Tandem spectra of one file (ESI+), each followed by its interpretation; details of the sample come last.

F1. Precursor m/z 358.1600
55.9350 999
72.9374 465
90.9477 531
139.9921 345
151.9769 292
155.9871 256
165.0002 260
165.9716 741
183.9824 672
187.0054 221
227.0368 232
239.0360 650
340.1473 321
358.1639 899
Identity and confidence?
Reads as iron adduct ion (FeC17H33NOCl+). Confidence 0.80. RT 463 s.

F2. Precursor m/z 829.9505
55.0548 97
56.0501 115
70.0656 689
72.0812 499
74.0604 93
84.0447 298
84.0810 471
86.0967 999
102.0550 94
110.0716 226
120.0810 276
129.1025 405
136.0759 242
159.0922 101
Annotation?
By mass alone: 159.0922 C10H11N2+, 136.0759 C8H10NO+, 129.1025 C6H13N2O+, 120.0810 C8H10N+, 110.0716 C5H8N3+, 102.0550 C4H8NO2+, 86.0967 C5H12N+, 84.0810 C5H10N+, 84.0447 C4H6NO+, 74.0604 C3H8NO+, 72.0812 C4H10N+, 70.0656 C4H8N+, 56.0501 C3H6N+, 55.0548 C4H7+. Often a marker: 136.0759 (tyrosine immonium), 120.0810 (phenylalanine immonium), 110.0716 (histidine immonium); isomers are possible. RT 293 s.

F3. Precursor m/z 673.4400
275.0750 79 C9H16NaO8+
334.1600 999 C25H20N+
335.1643 139
537.8095 103
What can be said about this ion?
Best ion formula, uncertain: C36H62N2NaO8+. Confidence 0.86. RT 468 s.

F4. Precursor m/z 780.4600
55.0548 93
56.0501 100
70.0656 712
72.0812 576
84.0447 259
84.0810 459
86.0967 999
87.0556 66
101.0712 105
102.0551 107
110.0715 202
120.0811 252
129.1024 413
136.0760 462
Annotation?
By mass alone: 136.0760 C8H10NO+, 129.1024 C6H13N2O+, 120.0811 C8H10N+, 110.0715 C5H8N3+, 102.0551 C4H8NO2+, 101.0712 C4H9N2O+, 87.0556 C3H7N2O+, 86.0967 C5H12N+, 84.0810 C5H10N+, 84.0447 C4H6NO+, 72.0812 C4H10N+, 70.0656 C4H8N+, 56.0501 C3H6N+, 55.0548 C4H7+. Often a marker: 136.0760 (tyrosine immonium), 120.0811 (phenylalanine immonium), 110.0715 (histidine immonium); isomers are possible. RT 277 s.

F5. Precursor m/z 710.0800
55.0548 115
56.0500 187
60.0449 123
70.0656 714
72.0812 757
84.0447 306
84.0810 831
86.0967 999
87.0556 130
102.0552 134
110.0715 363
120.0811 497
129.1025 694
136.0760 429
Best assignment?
By mass alone: 136.0760 C8H10NO+, 129.1025 C6H13N2O+, 120.0811 C8H10N+, 110.0715 C5H8N3+, 102.0552 C4H8NO2+, 87.0556 C3H7N2O+, 86.0967 C5H12N+, 84.0810 C5H10N+, 84.0447 C4H6NO+, 72.0812 C4H10N+, 70.0656 C4H8N+, 60.0449 C2H6NO+, 56.0500 C3H6N+, 55.0548 C4H7+. Often a marker: 136.0760 (tyrosine immonium), 120.0811 (phenylalanine immonium), 110.0715 (histidine immonium); isomers are possible. RT 268 s.

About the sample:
Source: Mus musculus
Acquired on: Q Exactive
Run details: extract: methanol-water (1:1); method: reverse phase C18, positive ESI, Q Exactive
Title: ABX 3D Mouse Plates 1-16
